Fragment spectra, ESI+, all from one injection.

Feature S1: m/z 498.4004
strong (>30%): 89.0604 [C4H9O2+] 133.0862 [C6H13O3+]
medium (5-30%): 57.0708 [C4H9+] 71.0863 [C5H11+] 73.0656 [C4H9O+] 85.1019 [C6H13+] 177.1124 [C8H17O4+]
weak (<5%): 87.0447 97.1018 174.0917
Annotation: Tentatively CCCCCCCCCCCOCCOCCOCCOCCOCCOCCOCCO or a related isomer (C25H52O8, [M+NH4]+). Eluted at 33.3 min.
Chance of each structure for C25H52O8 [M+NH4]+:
  30% CCCCCCCCCCOCC(C)OCCOCCOCCOCCOCCOCCO
  12% CCCCCCCCCCCOCCOCCOCCOCCOCCOCCOCCO
  58% other

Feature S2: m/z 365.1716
strong (>30%): 89.0604 [C4H9O2+] 133.0862 [C6H13O3+] 167.9940 195.1232 [C8H19O5+ (loss of C10H6N2O)] 348.1457 [C18H22NO6+ (loss of NH3)]
medium (5-30%): 57.0707 [C4H9+] 172.0760 [C11H10NO+ (loss of C7H15NO5)] 172.1158 174.0916 349.1487
Annotation: Tentative composition C18H25N2O6+. Eluted at 33.3 min.

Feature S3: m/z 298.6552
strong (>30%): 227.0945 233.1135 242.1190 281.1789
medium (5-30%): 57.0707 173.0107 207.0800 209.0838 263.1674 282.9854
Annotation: Small ions: 57.0707 C4H9+. Eluted at 33.3 min.

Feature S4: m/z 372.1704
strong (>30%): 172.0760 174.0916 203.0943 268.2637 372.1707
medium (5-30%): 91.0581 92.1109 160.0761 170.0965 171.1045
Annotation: No annotation. Eluted at 33.3 min.

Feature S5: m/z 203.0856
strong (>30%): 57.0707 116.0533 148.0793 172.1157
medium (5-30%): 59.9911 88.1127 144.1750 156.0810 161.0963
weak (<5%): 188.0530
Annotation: Small ions: 88.1127 C5H14N+, 57.0707 C4H9+. Eluted at 33.4 min.

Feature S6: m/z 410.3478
strong (>30%): 89.0604 133.0862
medium (5-30%): 57.0708 [C4H9+] 71.0863 [C5H11+] 85.1019 [C6H13+] 95.0861 [C7H11+] 109.1015 [C8H13+] 177.1121 239.1493 [C10H23O6+ (loss of C11H25N)]
weak (<5%): 123.0809 [C8H11O+]
Annotation: Tentatively 2-[2-[2-[2-(2-undecoxyethoxy)ethoxy]ethoxy]ethoxy]ethanol, CCCCCCCCCCCOCCOCCOCCOCCOCCO or a related isomer (C21H44O6, [M+NH4]+). Eluted at 33.4 min.
Chance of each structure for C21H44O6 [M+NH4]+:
  33% 2-[2-[2-[2-(2-undecoxyethoxy)ethoxy]ethoxy]ethoxy]ethanol, CCCCCCCCCCCOCCOCCOCCOCCOCCO
  6% CC(C)CCCCCCCCOCCOCCOCCOCCOCCO
  5% CCCCCCCC(C)CCOCCOCCOCCOCCOCCO
  5% CCC(C)CCCCCCCOCCOCCOCCOCCOCCO
  51% other

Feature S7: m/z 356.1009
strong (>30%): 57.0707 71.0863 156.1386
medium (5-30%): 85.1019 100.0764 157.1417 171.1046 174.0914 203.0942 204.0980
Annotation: Small ions: 100.0764 C5H10NO+, 85.1019 C6H13+, 71.0863 C5H11+, 57.0707 C4H9+. Eluted at 33.4 min.

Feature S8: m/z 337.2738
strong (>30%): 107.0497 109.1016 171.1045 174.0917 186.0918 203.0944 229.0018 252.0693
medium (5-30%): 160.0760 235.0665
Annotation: Small ions: 109.1016 C8H13+, 107.0497 C7H7O+. Eluted at 33.3 min.

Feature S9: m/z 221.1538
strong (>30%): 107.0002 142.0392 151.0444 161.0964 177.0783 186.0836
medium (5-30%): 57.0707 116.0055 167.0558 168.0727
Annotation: Tentative composition C14H21O2+. Some main peaks are unassigned, so the spectrum may be mixed. Eluted at 33.4 min.

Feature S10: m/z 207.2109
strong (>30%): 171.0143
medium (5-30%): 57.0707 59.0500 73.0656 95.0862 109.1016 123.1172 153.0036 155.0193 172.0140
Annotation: Tentative composition C15H27+. Another ion of the same compound would help confirm this. Some main peaks are unassigned, so the spectrum may be mixed. Eluted at 33.4 min.

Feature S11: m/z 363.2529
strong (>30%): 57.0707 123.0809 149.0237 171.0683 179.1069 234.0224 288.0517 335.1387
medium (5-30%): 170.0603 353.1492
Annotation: Tentative composition C22H35O4+. Some main peaks are unassigned, so the spectrum may be mixed. Eluted at 33.4 min.

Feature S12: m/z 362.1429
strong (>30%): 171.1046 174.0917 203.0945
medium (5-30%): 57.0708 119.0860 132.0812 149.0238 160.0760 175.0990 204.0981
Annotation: Tentative formulas, best first: C19H24NO4S+ (score 0.78, explains 86%); C13H25NNaO9+ (score 0.21, explains 75%). Top candidate: [M+H]+ of C19H23NO4S. Under C19H24NO4S+: peaks explained: 160.0760 C10H10NO+, 149.0238 C8H5O3+, 132.0812 C9H10N+, 119.0860 C9H11+, 57.0708 C4H9+. Eluted at 33.4 min.

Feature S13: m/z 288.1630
strong (>30%): 57.0707 [C4H9+] 156.1386 [C9H18NO+ (loss of C5H8O2S)] 243.0706
medium (5-30%): 69.0707 [C5H9+] 83.0862 [C6H11+] 95.0862 [C7H11+ (loss of C7H15NO3S)] 100.0764 [C5H10NO+ (loss of C9H16O2S)] 109.1017 [C8H13+ (loss of C6H13NO3S)] 119.9941 236.0600
Annotation: Tentative composition C14H26NO3S+. Eluted at 33.3 min.

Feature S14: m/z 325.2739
strong (>30%): 57.0707 [C4H9+] 69.0706 [C5H9+] 95.0862 [C7H11+] 107.0497 [C7H7O+] 109.1017 [C8H13+] 123.1173 [C9H15+] 171.1045 174.0917 186.0920 203.0941
Annotation: C20H37O3+; most likely C20H36O3 as [M+H]+. No structure assigned. Eluted at 33.4 min.

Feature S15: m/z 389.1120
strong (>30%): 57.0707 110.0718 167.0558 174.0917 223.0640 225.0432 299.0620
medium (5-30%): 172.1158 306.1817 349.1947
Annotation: Small ions: 110.0718 C5H8N3+, 57.0707 C4H9+. Possible markers: 110.0718 (histidine immonium). Eluted at 33.3 min.

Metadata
Source given for the study: environmental samples
Method: amino acid targeted analysis
Material: fracking fluid
Study: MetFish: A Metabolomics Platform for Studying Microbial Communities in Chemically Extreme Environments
